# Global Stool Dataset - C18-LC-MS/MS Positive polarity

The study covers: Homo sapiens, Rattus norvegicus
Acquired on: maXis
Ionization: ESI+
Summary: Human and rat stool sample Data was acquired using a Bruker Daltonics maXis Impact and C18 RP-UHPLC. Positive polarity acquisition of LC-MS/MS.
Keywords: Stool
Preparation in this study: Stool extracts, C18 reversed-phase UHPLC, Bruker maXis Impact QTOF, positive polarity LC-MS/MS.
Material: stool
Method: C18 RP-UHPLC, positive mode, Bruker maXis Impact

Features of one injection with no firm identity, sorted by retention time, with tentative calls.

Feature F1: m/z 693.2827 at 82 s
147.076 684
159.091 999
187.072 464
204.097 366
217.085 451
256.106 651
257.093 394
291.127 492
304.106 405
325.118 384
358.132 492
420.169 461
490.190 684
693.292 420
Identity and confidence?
Candidate ion formulas, none certain: C40H41N2O9+ (96% of fragment height).

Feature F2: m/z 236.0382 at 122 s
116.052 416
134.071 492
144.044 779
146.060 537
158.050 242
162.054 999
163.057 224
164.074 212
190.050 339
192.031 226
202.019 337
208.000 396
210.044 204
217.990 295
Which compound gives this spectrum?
Candidate ion formulas, none certain: C11H10NO3S+ (44% of fragment height).

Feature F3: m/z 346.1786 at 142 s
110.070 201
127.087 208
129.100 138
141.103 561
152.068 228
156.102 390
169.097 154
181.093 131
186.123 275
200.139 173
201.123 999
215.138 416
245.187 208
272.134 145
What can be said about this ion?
Unknown.

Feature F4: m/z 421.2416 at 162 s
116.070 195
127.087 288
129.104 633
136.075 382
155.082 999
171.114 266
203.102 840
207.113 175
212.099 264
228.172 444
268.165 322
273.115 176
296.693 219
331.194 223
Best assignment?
By mass alone: 116.070 C5H10NO2+.

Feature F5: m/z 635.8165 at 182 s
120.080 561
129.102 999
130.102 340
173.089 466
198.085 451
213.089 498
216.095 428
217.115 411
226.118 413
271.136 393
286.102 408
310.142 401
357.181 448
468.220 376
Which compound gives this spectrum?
No confident match or formula.

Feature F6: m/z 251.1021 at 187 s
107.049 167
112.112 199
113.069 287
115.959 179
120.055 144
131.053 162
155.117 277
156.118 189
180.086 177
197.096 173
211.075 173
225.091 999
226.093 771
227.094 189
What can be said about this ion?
By mass alone: 112.112 C7H14N+.

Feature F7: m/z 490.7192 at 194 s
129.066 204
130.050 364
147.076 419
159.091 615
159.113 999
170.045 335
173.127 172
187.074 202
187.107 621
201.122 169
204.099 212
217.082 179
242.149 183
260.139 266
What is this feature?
Unassigned.

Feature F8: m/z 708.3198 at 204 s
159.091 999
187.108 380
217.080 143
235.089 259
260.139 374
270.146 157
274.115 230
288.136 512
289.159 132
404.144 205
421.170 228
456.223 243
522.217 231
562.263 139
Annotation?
Losses from the precursor: C6H10O4 to 562.263.
